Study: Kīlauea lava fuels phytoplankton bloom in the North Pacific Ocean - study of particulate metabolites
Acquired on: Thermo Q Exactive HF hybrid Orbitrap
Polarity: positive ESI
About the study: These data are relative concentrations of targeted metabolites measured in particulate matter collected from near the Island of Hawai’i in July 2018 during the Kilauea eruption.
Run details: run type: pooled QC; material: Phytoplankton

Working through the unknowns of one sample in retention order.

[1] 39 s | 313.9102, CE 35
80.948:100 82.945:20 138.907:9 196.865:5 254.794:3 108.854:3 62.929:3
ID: Reads as inorganic or metal-containing ion. (p = 0.80) The spectrum may be mixed.

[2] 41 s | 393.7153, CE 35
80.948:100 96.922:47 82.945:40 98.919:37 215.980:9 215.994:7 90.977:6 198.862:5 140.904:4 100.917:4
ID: Reads as inorganic or metal-containing ion. (p = 0.65)

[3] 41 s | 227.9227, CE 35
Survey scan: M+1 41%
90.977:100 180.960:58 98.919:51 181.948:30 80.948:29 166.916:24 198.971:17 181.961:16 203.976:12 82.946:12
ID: Reads as inorganic or metal-containing ion. (p = 0.65)
